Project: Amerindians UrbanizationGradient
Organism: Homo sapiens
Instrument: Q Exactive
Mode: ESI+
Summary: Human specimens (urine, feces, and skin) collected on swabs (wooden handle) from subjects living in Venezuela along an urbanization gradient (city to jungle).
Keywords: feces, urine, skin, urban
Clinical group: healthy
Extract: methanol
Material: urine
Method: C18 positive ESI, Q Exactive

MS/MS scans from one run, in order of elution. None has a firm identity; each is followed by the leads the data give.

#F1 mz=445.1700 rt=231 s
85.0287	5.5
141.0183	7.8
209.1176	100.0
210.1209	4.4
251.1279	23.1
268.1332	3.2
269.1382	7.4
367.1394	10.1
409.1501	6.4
C20H29O11+; most likely C20H28O11 as [M+H]+. No structure assigned.
Structure candidates for C20H28O11 [M+H]+, most likely first: 0.11 CCCCCc1oc(CCC(=O)OC2OC(C(=O)O)C(O)C(O)C2O)c(C(=O)O)c1C (in silico); 0.89 other
Assigned peaks: m/z 85.0287 C4H5O2+; m/z 141.0183 C6H5O4+; m/z 209.1176 C12H17O3+; m/z 251.1279 C14H19O4+; m/z 269.1382 C14H21O5+; m/z 367.1394 C18H23O8+ (C2H6O3 lost); m/z 409.1501 C20H25O9+ (2 H2O lost)

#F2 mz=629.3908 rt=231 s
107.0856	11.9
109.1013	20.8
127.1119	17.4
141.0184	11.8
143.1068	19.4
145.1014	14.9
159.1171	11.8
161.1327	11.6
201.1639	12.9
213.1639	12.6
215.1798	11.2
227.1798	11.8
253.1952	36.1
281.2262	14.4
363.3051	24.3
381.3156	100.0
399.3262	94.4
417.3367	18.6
C33H57O11+; most likely C33H56O11 as [M+H]+. No structure assigned.
Assigned peaks: m/z 107.0856 C8H11+; m/z 109.1013 C8H13+; m/z 127.1119 C8H15O+; m/z 141.0184 C6H5O4+; m/z 143.1068 C8H15O2+; m/z 145.1014 C11H13+; m/z 159.1171 C12H15+; m/z 161.1327 C12H17+; m/z 201.1639 C15H21+; m/z 213.1639 C16H21+; m/z 215.1798 C16H23+; m/z 227.1798 C17H23+; m/z 253.1952 C19H25+; m/z 281.2262 C21H29+; m/z 399.3262 C27H43O2+; m/z 417.3367 C27H45O3+

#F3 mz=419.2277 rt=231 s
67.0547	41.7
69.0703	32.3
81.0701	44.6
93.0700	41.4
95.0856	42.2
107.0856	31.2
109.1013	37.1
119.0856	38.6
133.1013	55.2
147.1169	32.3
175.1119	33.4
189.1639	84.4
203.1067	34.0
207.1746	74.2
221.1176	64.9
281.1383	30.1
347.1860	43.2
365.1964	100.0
Ion formula probably C20H35O9+.
Assigned peaks: m/z 67.0547 C5H7+; m/z 69.0703 C5H9+; m/z 81.0701 C6H9+; m/z 93.0700 C7H9+; m/z 95.0856 C7H11+; m/z 107.0856 C8H11+; m/z 109.1013 C8H13+; m/z 119.0856 C9H11+; m/z 133.1013 C10H13+; m/z 147.1169 C11H15+; m/z 175.1119 C12H15O+; m/z 189.1639 C14H21+; m/z 203.1067 C13H15O2+; m/z 207.1746 C14H23O+; m/z 221.1176 C13H17O3+; m/z 347.1860 C20H27O5+ (H8O4 lost); m/z 365.1964 C20H29O6+ (3 H2O lost)

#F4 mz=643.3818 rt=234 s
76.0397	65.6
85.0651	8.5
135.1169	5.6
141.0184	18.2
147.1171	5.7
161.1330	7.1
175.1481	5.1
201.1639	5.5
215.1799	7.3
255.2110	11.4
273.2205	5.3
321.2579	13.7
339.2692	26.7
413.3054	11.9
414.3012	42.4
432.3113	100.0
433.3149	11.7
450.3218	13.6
[M+NH4]+ of C32H51NO11; a weak lead is Glycochenodeoxycholic acid 3-glucuronide, CC(CCC(=O)NCC(=O)O)C1CCC2C3C(O)CC4CC(OC5OC(C(=O)O)C(O)C(O)C5O)CCC4(C)C3CCC12C or something close to it. Class: Steroids and steroid derivatives.
Structure candidates for C32H51NO11 [M+NH4]+, most likely first: 0.33 Glycochenodeoxycholic acid 3-glucuronide, CC(CCC(=O)NCC(=O)O)C1CCC2C3C(O)CC4CC(OC5OC(C(=O)O)C(O)C(O)C5O)CCC4(C)C3CCC12C; 0.67 other
Assigned peaks: m/z 76.0397 C2H6NO2+; m/z 85.0651 C5H9O+; m/z 135.1169 C10H15+; m/z 141.0184 C6H5O4+; m/z 147.1171 C11H15+; m/z 161.1330 C12H17+; m/z 175.1481 C13H19+; m/z 201.1639 C15H21+; m/z 215.1799 C16H23+; m/z 255.2110 C19H27+; m/z 273.2205 C19H29O+; m/z 321.2579 C24H33+; m/z 339.2692 C24H35O+; m/z 413.3054 C27H41O3+; m/z 414.3012 C26H40NO3+; m/z 432.3113 C26H42NO4+; m/z 450.3218 C26H44NO5+

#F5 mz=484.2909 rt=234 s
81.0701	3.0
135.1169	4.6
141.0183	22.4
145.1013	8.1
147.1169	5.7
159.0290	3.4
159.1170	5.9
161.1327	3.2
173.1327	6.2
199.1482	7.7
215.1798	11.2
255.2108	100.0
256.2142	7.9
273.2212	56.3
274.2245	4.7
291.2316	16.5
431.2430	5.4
[M+NH4]+ of C25H38O8; probably Androsterone glucuronide, CC12CCC3C(CCC4CC(OC5OC(C(=O)O)C(O)C(O)C5O)CCC43C)C1CCC2=O or a near isomer.
Structure candidates for C25H38O8 [M+NH4]+, most likely first: 0.75 Androsterone glucuronide, CC12CCC3C(CCC4CC(OC5OC(C(=O)O)C(O)C(O)C5O)CCC43C)C1CCC2=O; 0.05 5alpha-dihydrotestosterone 17-O-(beta-glucuronate), CC12CCC(=O)CC1CCC1C2CCC2(C)C(OC3OC(C(=O)O)C(O)C(O)C3O)CCC12; 0.20 other
Assigned peaks: m/z 135.1169 C10H15+; m/z 141.0183 C6H5O4+; m/z 145.1013 C11H13+; m/z 147.1169 C11H15+; m/z 159.1170 C12H15+; m/z 173.1327 C13H17+; m/z 199.1482 C15H19+; m/z 215.1798 C16H23+; m/z 255.2108 C19H27+; m/z 273.2212 C19H29O+; m/z 291.2316 C19H31O2+; m/z 431.2430 C25H35O6+ (2 H2O + NH3 lost)

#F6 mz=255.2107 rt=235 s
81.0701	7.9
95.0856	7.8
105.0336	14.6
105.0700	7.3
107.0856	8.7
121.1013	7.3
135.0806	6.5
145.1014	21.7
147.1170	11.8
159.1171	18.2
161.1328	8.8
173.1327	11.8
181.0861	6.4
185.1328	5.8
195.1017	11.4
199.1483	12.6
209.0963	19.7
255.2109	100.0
Ion formula probably C19H27+.
Structure candidates for C19H30O2 [M+H-2H2O]+, most likely first: 0.08 CC12C=CCC1C1C(O)CC3CC(O)CCC3(C)C1CC2; 0.03 CC12CCC3C(CCC4CC(O)CCC43C)C1C=CC2O (in silico); 0.89 other
Assigned peaks: m/z 81.0701 C6H9+; m/z 95.0856 C7H11+; m/z 105.0700 C8H9+; m/z 107.0856 C8H11+; m/z 121.1013 C9H13+; m/z 145.1014 C11H13+; m/z 147.1170 C11H15+; m/z 159.1171 C12H15+ (C7H12 lost); m/z 161.1328 C12H17+ (C7H10 lost); m/z 173.1327 C13H17+ (C6H10 lost); m/z 185.1328 C14H17+ (C5H10 lost); m/z 199.1483 C15H19+ (C4H8 lost); m/z 255.2109 C19H27+ (precursor)

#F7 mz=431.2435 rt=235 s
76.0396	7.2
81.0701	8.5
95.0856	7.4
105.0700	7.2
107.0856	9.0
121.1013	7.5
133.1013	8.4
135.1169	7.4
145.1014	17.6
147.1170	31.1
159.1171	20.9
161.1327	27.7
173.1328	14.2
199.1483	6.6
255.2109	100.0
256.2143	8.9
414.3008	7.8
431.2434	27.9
[M+H-2H2O]+ of C25H38O8; probably Androsterone glucuronide, CC12CCC3C(CCC4CC(OC5OC(C(=O)O)C(O)C(O)C5O)CCC43C)C1CCC2=O or a near isomer.
Structure candidates for C25H38O8 [M+H-2H2O]+, most likely first: 0.81 Androsterone glucuronide, CC12CCC3C(CCC4CC(OC5OC(C(=O)O)C(O)C(O)C5O)CCC43C)C1CCC2=O; 0.06 5alpha-dihydrotestosterone 17-O-(beta-glucuronate), CC12CCC(=O)CC1CCC1C2CCC2(C)C(OC3OC(C(=O)O)C(O)C(O)C3O)CCC12; 0.13 other
Assigned peaks: m/z 81.0701 C6H9+; m/z 95.0856 C7H11+; m/z 105.0700 C8H9+; m/z 107.0856 C8H11+; m/z 121.1013 C9H13+; m/z 133.1013 C10H13+; m/z 135.1169 C10H15+; m/z 145.1014 C11H13+; m/z 147.1170 C11H15+; m/z 159.1171 C12H15+; m/z 161.1327 C12H17+; m/z 173.1328 C13H17+; m/z 199.1483 C15H19+; m/z 255.2109 C19H27+; m/z 431.2434 C25H35O6+ (precursor)

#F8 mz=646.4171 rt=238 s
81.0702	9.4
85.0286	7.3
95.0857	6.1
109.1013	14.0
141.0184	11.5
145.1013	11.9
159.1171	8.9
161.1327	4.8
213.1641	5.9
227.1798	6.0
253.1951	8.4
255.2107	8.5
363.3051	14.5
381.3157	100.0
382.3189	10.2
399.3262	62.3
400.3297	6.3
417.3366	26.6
C33H60NO11+; most likely C33H56O11 as [M+NH4]+. No structure assigned.

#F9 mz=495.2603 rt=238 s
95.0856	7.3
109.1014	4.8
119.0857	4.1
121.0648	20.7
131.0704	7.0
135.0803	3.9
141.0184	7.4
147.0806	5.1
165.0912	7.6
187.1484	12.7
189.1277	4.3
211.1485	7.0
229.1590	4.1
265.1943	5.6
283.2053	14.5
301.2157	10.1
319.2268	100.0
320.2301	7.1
Ion formula probably C26H39O9+. This ion alone may not settle the call.
Assigned peaks: m/z 95.0856 C7H11+; m/z 109.1014 C8H13+; m/z 119.0857 C9H11+; m/z 121.0648 C8H9O+; m/z 131.0704 C6H11O3+; m/z 141.0184 C6H5O4+; m/z 147.0806 C10H11O+; m/z 165.0912 C10H13O2+; m/z 187.1484 C14H19+; m/z 189.1277 C13H17O+; m/z 211.1485 C16H19+; m/z 229.1590 C16H21O+; m/z 265.1943 C20H25+; m/z 283.2053 C20H27O+; m/z 301.2157 C20H29O2+; m/z 319.2268 C20H31O3+

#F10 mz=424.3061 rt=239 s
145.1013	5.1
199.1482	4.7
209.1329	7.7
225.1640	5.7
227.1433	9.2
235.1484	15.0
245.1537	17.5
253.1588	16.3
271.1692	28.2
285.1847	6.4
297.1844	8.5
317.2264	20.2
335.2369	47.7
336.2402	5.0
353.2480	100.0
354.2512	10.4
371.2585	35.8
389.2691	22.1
Tentatively 7-Ketodeoxycholic acid, CC(CCC(=O)O)C1CCC2C3C(=O)CC4CC(O)CCC4(C)C3CC(O)C12C (C24H38O5, [M+NH4]+). Class: Steroids and steroid derivatives.
Structure candidates for C24H38O5 [M+NH4]+, most likely first: 0.67 7-Ketodeoxycholic acid, CC(CCC(=O)O)C1CCC2C3C(=O)CC4CC(O)CCC4(C)C3CC(O)C12C; 0.33 other
Assigned peaks: m/z 145.1013 C11H13+; m/z 199.1482 C15H19+; m/z 209.1329 C16H17+; m/z 225.1640 C17H21+; m/z 227.1433 C16H19O+; m/z 335.2369 C24H31O+ (H11NO4 lost); m/z 353.2480 C24H33O2+ (H9NO3 lost); m/z 371.2585 C24H35O3+ (2 H2O + NH3 lost); m/z 389.2691 C24H37O4+ (H2O + NH3 lost)

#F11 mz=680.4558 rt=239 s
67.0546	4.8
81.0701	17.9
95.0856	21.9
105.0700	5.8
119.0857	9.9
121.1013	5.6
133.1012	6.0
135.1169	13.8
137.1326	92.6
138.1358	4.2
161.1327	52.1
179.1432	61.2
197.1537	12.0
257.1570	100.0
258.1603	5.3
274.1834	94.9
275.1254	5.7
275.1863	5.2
Fragments with one fitting formula: 161.1327 C12H17+, 137.1326 C10H17+, 135.1169 C10H15+, 133.1012 C10H13+, 121.1013 C9H13+, 119.0857 C9H11+, 105.0700 C8H9+, 95.0856 C7H11+, 81.0701 C6H9+.

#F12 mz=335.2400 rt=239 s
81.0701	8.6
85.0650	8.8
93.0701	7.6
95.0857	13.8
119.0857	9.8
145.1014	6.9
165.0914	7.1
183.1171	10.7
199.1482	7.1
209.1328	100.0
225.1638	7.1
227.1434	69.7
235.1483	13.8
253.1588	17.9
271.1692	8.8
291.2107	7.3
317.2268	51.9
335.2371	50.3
Ion formula probably C24H31O+.
Assigned peaks: m/z 81.0701 C6H9+; m/z 85.0650 C5H9O+; m/z 93.0701 C7H9+; m/z 95.0857 C7H11+; m/z 119.0857 C9H11+; m/z 145.1014 C11H13+; m/z 183.1171 C14H15+; m/z 199.1482 C15H19+; m/z 209.1328 C16H17+; m/z 225.1638 C17H21+; m/z 227.1434 C16H19O+; m/z 235.1483 C18H19+; m/z 253.1588 C18H21O+ (C6H10 lost); m/z 291.2107 C22H27+ (C2H4O lost); m/z 317.2268 C24H29+ (H2O lost); m/z 335.2371 C24H31O+ (precursor)

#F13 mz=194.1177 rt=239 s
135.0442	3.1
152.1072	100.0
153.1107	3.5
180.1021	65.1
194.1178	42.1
Tentatively fusaric acid methyl ester, CCCCc1ccc(C(=O)OC)nc1 (C11H15NO2, [M+H]+). Class: Pyridines and derivatives.
Structure candidates for C11H15NO2 [M+H]+, most likely first: 0.54 fusaric acid methyl ester, CCCCc1ccc(C(=O)OC)nc1; 0.46 other
Assigned peaks: m/z 152.1072 C9H14NO+ (C2H2O lost); m/z 180.1021 C10H14NO2+ (CH2 lost); m/z 194.1178 C11H16NO2+ (precursor)

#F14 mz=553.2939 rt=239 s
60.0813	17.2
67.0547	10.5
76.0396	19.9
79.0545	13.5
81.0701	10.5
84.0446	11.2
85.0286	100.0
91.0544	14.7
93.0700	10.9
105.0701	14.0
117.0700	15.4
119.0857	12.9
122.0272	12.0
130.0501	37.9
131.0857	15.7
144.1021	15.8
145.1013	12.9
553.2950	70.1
Ion formula probably C28H45N2O7S+. This ion alone may not settle the call.
Assigned peaks: m/z 60.0813 C3H10N+; m/z 67.0547 C5H7+; m/z 76.0396 C2H6NO2+; m/z 79.0545 C6H7+; m/z 81.0701 C6H9+; m/z 84.0446 C4H6NO+; m/z 85.0286 C4H5O2+; m/z 91.0544 C7H7+; m/z 93.0700 C7H9+; m/z 105.0701 C8H9+; m/z 117.0700 C9H9+; m/z 119.0857 C9H11+; m/z 122.0272 C3H8NO2S+; m/z 130.0501 C5H8NO3+; m/z 131.0857 C10H11+; m/z 144.1021 C7H14NO2+; m/z 145.1013 C11H13+; m/z 553.2950 C28H45N2O7S+ (precursor)

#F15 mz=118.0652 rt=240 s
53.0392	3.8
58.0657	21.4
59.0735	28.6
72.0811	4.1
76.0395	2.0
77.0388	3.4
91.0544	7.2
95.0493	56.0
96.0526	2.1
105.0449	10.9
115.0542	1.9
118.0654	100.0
Ion formula C8H8N+; adduct and structure open.

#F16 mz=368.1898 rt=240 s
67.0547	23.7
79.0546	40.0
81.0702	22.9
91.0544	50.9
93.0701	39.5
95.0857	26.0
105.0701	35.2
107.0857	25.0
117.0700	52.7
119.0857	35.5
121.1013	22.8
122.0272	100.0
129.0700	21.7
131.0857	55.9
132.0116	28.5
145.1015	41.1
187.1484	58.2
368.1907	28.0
C19H30NO4S+; most likely C19H29NO4S as [M+H]+. No structure assigned.
Assigned peaks: m/z 67.0547 C5H7+; m/z 79.0546 C6H7+; m/z 81.0702 C6H9+; m/z 91.0544 C7H7+; m/z 93.0701 C7H9+; m/z 95.0857 C7H11+; m/z 105.0701 C8H9+; m/z 107.0857 C8H11+; m/z 117.0700 C9H9+; m/z 119.0857 C9H11+; m/z 121.1013 C9H13+; m/z 122.0272 C3H8NO2S+; m/z 129.0700 C10H9+; m/z 131.0857 C10H11+; m/z 132.0116 C4H6NO2S+; m/z 145.1015 C11H13+; m/z 187.1484 C14H19+; m/z 368.1907 C19H30NO4S+ (precursor)

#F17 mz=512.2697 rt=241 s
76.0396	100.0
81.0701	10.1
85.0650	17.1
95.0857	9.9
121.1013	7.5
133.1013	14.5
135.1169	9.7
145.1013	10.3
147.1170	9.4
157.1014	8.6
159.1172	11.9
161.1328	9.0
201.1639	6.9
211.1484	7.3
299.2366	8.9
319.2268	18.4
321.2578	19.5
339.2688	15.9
C26H42NO7S+; most likely C26H41NO7S as [M+H]+. No structure assigned.
Structure candidates, most likely first: 0.27 CC(CCC(=O)NCC(=O)O)C1CCC2C3CC=C4CC(OS(=O)(=O)O)CCC4(C)C3CCC12C as [M+H]+; 0.05 CC(CCC(=O)NCC(=O)O)C1CCC2C3C(O)CC4CC(OS(=O)(=O)O)CCC4(C)C3CCC12C as [M+H-H2O]+; 0.68 other
Assigned peaks: m/z 76.0396 C2H6NO2+; m/z 81.0701 C6H9+; m/z 85.0650 C5H9O+; m/z 95.0857 C7H11+; m/z 121.1013 C9H13+; m/z 133.1013 C10H13+; m/z 135.1169 C10H15+; m/z 145.1013 C11H13+; m/z 147.1170 C11H15+; m/z 157.1014 C12H13+; m/z 159.1172 C12H15+; m/z 161.1328 C12H17+; m/z 201.1639 C15H21+; m/z 211.1484 C16H19+; m/z 299.2366 C21H31O+; m/z 319.2268 C20H31O3+; m/z 321.2578 C24H33+; m/z 339.2688 C24H35O+

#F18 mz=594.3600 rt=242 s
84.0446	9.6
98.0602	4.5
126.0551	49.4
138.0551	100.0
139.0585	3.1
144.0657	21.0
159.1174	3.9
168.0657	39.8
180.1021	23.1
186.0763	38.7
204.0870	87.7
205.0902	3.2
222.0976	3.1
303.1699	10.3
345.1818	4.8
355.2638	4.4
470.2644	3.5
[M+H]+ of C32H51NO9; a weak lead is CC(=O)NC1C(OC2C=C3CC(O)CCC3(C)C3CCC4(C)C(C(C)CCC(=O)O)CCC4C23)OC(CO)C(O)C1O or something close to it. Class: Steroids and steroid derivatives.
Structure candidates, most likely first: 0.34 CC(=O)NC1C(OC2C=C3CC(O)CCC3(C)C3CCC4(C)C(C(C)CCC(=O)O)CCC4C23)OC(CO)C(O)C1O as [M+H]+; 0.08 CC(=O)NC1C(OC2CCC3(C)C(C2)C(O)C(O)C2C4CCC(C(C)CCC(=O)O)C4(C)CCC23)OC(CO)C(O)C1O as [M+H-H2O]+; 0.58 other
Assigned peaks: m/z 84.0446 C4H6NO+; m/z 98.0602 C5H8NO+; m/z 126.0551 C6H8NO2+; m/z 138.0551 C7H8NO2+; m/z 144.0657 C6H10NO3+; m/z 168.0657 C8H10NO3+; m/z 180.1021 C10H14NO2+; m/z 186.0763 C8H12NO4+; m/z 204.0870 C8H14NO5+; m/z 355.2638 C24H35O2+

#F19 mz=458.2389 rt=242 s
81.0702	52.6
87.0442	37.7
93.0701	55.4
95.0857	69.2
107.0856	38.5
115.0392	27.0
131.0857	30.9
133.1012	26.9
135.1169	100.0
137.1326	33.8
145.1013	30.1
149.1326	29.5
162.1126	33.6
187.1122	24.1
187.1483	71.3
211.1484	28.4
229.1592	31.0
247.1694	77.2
Ion formula probably C22H36NO9+.
Assigned peaks: m/z 81.0702 C6H9+; m/z 87.0442 C4H7O2+; m/z 93.0701 C7H9+; m/z 95.0857 C7H11+; m/z 107.0856 C8H11+; m/z 115.0392 C5H7O3+; m/z 131.0857 C10H11+; m/z 133.1012 C10H13+; m/z 135.1169 C10H15+; m/z 137.1326 C10H17+; m/z 145.1013 C11H13+; m/z 149.1326 C11H17+; m/z 162.1126 C7H16NO3+; m/z 187.1122 C13H15O+; m/z 187.1483 C14H19+; m/z 211.1484 C16H19+; m/z 229.1592 C16H21O+; m/z 247.1694 C16H23O2+

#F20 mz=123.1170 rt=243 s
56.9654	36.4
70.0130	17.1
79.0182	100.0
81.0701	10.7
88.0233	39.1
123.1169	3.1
Ion formula probably C9H15+. Much of the strong signal is not assigned to this ion.

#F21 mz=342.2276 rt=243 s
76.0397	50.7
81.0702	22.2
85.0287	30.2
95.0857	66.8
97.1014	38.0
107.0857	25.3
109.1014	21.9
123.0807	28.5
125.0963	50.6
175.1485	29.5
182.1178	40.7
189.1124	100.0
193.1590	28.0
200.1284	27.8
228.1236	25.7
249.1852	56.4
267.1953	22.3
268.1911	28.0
A weak lead: FA 16:2;O2 amide of glycine, C18H31NO5, [M+H]+.
Assigned peaks: m/z 76.0397 C2H6NO2+; m/z 81.0702 C6H9+; m/z 85.0287 C4H5O2+; m/z 95.0857 C7H11+; m/z 97.1014 C7H13+; m/z 107.0857 C8H11+; m/z 109.1014 C8H13+; m/z 123.0807 C8H11O+; m/z 125.0963 C8H13O+; m/z 175.1485 C13H19+; m/z 182.1178 C10H16NO2+; m/z 189.1124 C9H17O4+; m/z 193.1590 C13H21O+; m/z 200.1284 C10H18NO3+; m/z 228.1236 C11H18NO4+; m/z 249.1852 C16H25O2+ (C2H7NO3 lost); m/z 267.1953 C16H27O3+ (C2H5NO2 lost); m/z 268.1911 C15H26NO3+ (C3H6O2 lost)

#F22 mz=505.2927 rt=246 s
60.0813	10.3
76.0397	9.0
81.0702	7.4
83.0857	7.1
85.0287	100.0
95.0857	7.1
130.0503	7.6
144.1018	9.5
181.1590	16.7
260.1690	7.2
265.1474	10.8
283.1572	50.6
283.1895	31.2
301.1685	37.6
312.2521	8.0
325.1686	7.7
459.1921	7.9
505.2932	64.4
Fragments with one fitting formula: 130.0503 C5H8NO3+, 95.0857 C7H11+, 85.0287 C4H5O2+, 83.0857 C6H11+, 81.0702 C6H9+, 76.0397 C2H6NO2+, 60.0813 C3H10N+.

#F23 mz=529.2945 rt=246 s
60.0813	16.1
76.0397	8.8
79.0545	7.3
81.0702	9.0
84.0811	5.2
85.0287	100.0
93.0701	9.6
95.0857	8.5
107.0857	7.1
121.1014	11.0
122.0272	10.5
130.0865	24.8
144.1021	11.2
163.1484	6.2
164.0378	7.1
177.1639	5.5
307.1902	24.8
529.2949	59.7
Fragments with one fitting formula: 163.1484 C12H19+, 121.1014 C9H13+, 107.0857 C8H11+, 95.0857 C7H11+, 93.0701 C7H9+, 85.0287 C4H5O2+, 84.0811 C5H10N+, 81.0702 C6H9+, 79.0545 C6H7+, 76.0397 C2H6NO2+, 60.0813 C3H10N+. Candidate ion formulas, none certain: C26H45N2O7S+ (score 0.24, explains 100%).

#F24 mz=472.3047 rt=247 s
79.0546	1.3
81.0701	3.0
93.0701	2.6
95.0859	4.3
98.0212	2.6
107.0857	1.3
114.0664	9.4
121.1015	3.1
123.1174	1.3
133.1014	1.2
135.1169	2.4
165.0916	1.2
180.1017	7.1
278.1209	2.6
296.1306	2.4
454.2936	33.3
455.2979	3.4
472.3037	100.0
C26H43NNaO5+; most likely C26H43NO5 as [M+Na]+. No structure assigned.
Assigned peaks: m/z 79.0546 C6H7+; m/z 81.0701 C6H9+; m/z 93.0701 C7H9+; m/z 95.0859 C7H11+; m/z 98.0212 C2H5NNaO2+; m/z 121.1015 C9H13+; m/z 135.1169 C10H15+; m/z 180.1017 C10H14NO2+; m/z 454.2936 C26H41NNaO4+ (H2O lost); m/z 472.3037 C26H43NNaO5+ (precursor)

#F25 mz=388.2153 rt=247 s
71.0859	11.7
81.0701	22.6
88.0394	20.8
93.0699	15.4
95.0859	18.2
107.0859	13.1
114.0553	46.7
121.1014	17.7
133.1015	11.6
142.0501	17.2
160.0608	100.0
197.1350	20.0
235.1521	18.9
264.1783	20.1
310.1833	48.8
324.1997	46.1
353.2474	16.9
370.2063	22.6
Ion formula probably C19H34NO5S+. This ion alone may not settle the call.
Assigned peaks: m/z 71.0859 C5H11+; m/z 81.0701 C6H9+; m/z 88.0394 C3H6NO2+; m/z 93.0699 C7H9+; m/z 95.0859 C7H11+; m/z 107.0859 C8H11+; m/z 114.0553 C5H8NO2+; m/z 121.1014 C9H13+; m/z 133.1015 C10H13+; m/z 142.0501 C6H8NO3+; m/z 160.0608 C6H10NO4+; m/z 197.1350 C12H21S+; m/z 235.1521 C15H23S+; m/z 264.1783 C16H26NS+; m/z 310.1833 C17H28NO2S+ (C2H6O3 lost); m/z 324.1997 C18H30NO2S+ (CH2O2 + H2O lost); m/z 370.2063 C19H32NO4S+ (H2O lost)
